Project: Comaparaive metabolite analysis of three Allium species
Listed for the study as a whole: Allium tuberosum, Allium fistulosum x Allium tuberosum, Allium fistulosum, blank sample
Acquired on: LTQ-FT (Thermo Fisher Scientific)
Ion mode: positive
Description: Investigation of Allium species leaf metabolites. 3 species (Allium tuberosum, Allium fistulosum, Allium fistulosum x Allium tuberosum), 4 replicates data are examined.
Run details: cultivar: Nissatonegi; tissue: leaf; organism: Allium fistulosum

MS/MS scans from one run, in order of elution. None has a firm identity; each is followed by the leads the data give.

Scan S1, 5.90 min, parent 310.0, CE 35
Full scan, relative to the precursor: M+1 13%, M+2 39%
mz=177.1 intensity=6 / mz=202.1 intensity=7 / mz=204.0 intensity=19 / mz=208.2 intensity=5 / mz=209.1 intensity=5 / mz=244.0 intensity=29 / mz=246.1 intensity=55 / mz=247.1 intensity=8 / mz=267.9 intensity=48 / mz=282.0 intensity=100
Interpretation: Reads as inorganic or metal-containing ion. This scan alone may not settle the call. Confidence 0.78.

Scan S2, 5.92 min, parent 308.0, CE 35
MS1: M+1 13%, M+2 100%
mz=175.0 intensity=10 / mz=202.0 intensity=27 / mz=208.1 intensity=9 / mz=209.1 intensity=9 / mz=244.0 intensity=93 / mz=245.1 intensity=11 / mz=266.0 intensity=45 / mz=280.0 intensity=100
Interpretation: Reads as inorganic or metal-containing ion. This scan alone may not settle the call. Confidence 0.78.

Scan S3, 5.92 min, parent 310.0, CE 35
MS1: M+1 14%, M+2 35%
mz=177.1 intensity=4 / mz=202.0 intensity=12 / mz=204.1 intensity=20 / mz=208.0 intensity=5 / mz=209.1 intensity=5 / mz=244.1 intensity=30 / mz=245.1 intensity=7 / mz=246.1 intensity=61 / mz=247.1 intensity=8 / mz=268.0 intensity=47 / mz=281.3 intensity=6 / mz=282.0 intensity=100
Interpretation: Reads as inorganic or metal-containing ion. This scan alone may not settle the call. Confidence 0.78.

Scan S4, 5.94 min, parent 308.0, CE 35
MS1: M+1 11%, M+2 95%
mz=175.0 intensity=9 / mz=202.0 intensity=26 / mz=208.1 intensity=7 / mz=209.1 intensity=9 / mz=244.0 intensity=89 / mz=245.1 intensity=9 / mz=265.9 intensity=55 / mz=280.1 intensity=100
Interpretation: Reads as inorganic or metal-containing ion. This scan alone may not settle the call. Confidence 0.78.

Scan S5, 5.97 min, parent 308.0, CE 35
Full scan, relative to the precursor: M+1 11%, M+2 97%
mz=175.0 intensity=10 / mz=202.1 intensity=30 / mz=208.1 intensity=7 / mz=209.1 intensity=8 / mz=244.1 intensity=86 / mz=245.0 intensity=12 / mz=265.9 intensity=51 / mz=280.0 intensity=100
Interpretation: Reads as inorganic or metal-containing ion. This scan alone may not settle the call. Confidence 0.78.

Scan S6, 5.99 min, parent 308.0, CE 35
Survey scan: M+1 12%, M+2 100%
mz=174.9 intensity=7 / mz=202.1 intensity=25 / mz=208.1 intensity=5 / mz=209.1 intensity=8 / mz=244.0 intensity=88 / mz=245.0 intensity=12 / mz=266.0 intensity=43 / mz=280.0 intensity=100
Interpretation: Reads as inorganic or metal-containing ion. This scan alone may not settle the call. Confidence 0.78.

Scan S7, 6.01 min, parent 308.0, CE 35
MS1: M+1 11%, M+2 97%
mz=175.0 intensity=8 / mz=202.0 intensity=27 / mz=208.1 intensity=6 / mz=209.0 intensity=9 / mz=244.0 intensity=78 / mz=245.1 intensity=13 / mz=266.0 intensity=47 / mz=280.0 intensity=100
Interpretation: Reads as inorganic or metal-containing ion. Confidence 0.80.

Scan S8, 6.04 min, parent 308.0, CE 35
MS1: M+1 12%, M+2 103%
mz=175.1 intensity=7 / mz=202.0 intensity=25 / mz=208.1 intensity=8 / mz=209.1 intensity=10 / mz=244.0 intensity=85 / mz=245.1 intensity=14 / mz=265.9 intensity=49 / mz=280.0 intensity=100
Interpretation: Reads as inorganic or metal-containing ion. This scan alone may not settle the call. Confidence 0.78.

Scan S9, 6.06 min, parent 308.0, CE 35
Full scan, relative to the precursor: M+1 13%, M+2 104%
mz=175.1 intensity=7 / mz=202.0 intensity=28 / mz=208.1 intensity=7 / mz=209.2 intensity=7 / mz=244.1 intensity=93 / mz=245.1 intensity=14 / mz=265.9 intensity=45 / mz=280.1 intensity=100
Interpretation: Reads as inorganic or metal-containing ion. This scan alone may not settle the call. Confidence 0.78.

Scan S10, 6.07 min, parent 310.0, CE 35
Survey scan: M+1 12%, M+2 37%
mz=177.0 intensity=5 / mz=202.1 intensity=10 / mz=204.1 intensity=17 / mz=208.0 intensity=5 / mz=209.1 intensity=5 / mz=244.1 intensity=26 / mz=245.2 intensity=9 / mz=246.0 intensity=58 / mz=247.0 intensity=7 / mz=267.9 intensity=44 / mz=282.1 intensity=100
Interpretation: Reads as inorganic or metal-containing ion. This scan alone may not settle the call. Confidence 0.78.

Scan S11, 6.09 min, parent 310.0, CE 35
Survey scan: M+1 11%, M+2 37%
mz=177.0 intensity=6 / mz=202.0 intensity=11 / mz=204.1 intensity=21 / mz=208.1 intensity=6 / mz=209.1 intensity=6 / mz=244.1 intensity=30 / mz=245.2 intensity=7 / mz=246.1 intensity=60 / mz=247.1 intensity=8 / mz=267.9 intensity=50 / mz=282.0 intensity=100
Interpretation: Reads as inorganic or metal-containing ion. This scan alone may not settle the call. Confidence 0.78.

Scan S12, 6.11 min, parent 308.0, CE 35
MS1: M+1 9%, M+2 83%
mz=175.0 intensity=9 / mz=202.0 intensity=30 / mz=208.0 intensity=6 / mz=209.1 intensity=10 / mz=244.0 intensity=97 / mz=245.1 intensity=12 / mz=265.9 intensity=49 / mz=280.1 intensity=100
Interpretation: Reads as inorganic or metal-containing ion. This scan alone may not settle the call. Confidence 0.78.

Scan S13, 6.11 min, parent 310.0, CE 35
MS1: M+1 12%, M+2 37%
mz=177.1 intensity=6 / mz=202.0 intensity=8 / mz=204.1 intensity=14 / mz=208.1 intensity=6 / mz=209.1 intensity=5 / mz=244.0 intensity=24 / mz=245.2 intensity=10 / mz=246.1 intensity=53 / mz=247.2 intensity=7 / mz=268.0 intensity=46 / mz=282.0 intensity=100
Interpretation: Reads as inorganic or metal-containing ion. This scan alone may not settle the call. Confidence 0.78.

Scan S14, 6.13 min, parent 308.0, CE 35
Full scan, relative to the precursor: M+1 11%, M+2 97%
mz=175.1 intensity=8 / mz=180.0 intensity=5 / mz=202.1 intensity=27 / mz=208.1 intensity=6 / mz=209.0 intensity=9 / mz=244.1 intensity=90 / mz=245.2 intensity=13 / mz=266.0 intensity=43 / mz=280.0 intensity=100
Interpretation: Reads as inorganic or metal-containing ion. This scan alone may not settle the call. Confidence 0.78.

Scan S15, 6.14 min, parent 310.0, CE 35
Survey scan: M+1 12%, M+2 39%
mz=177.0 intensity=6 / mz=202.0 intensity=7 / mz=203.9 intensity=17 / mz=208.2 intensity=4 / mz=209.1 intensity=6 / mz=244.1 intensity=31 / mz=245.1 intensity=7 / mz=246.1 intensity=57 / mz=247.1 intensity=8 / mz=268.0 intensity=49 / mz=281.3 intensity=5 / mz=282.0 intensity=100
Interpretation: Reads as inorganic or metal-containing ion. This scan alone may not settle the call. Confidence 0.78.

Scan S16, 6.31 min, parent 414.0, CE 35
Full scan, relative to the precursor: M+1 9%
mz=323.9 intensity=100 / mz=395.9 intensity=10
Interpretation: Reads as inorganic or metal-containing ion. Confidence 0.65.

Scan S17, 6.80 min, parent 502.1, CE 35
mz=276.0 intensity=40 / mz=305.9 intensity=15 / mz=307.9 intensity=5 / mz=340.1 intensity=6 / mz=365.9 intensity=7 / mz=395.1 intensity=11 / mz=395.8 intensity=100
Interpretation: Reads as inorganic or metal-containing ion. Confidence 0.65.

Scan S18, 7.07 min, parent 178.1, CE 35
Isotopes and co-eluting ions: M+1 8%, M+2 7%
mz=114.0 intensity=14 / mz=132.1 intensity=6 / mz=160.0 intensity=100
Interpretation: Best ion formula, uncertain: C6H12NO3S+. This scan alone may not settle the call.

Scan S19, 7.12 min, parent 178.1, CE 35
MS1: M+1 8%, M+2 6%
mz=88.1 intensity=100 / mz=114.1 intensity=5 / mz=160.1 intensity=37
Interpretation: Best ion formula, uncertain: C6H12NO3S+. This scan alone may not settle the call.

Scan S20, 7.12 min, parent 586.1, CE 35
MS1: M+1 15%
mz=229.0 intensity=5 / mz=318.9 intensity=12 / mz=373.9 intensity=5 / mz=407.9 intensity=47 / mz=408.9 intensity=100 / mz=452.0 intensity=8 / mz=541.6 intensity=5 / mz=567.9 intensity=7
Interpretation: Reads as inorganic or metal-containing ion. Confidence 0.65.

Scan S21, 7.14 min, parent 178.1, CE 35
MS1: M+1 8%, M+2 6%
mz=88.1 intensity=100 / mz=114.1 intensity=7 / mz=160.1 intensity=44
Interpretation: Best ion formula, uncertain: C6H12NO3S+. This scan alone may not settle the call.

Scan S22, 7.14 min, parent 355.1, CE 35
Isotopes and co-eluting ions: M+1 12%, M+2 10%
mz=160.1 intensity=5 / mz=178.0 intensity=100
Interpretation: [2M+H]+ of C6H11NO3S; best candidate, uncertain: 2-amino-3-prop-2-enylsulfinylpropanoic acid, C=CC[S+]([O-])CC(N)C(=O)O. This ion alone may not settle the call. Confidence 0.56.

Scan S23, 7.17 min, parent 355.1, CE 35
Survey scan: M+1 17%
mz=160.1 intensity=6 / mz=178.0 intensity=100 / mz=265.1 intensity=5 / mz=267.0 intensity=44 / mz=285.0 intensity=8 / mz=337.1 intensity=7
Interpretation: [2M+H]+ of C6H11NO3S; best candidate, uncertain: 2-amino-3-prop-2-enylsulfinylpropanoic acid, C=CC[S+]([O-])CC(N)C(=O)O. This ion alone may not settle the call. Confidence 0.54.

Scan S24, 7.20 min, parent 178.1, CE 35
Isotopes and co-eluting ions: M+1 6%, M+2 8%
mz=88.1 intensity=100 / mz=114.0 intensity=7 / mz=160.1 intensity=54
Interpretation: Best ion formula, uncertain: C6H12NO3S+. This scan alone may not settle the call.

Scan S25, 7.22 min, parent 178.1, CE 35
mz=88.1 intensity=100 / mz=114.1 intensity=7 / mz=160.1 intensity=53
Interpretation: Best ion formula, uncertain: C6H12NO3S+. This scan alone may not settle the call.

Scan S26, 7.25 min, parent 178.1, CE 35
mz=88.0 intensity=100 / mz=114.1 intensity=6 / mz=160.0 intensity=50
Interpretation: Best ion formula, uncertain: C6H12NO3S+. This scan alone may not settle the call.

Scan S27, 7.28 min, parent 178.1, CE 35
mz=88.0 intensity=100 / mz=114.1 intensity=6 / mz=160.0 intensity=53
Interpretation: Best ion formula, uncertain: C6H12NO3S+. Confidence 0.68.
Structure candidates for C6H11NO3S [M+H]+, most likely first: 0.32 2-amino-3-prop-2-enylsulfinylpropanoic acid, C=CC[S+]([O-])CC(N)C(=O)O | 0.08 S-(1-Propenyl)-cysteine sulfoxide, CC=C[S+]([O-])CC(N)C(=O)O | 0.60 other

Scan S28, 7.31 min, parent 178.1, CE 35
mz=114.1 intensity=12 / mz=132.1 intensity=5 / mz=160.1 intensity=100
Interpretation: Best ion formula, uncertain: C6H12NO3S+. This scan alone may not settle the call.

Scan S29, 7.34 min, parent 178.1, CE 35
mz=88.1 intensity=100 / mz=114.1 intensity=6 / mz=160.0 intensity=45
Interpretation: Best ion formula, uncertain: C6H12NO3S+. This scan alone may not settle the call.
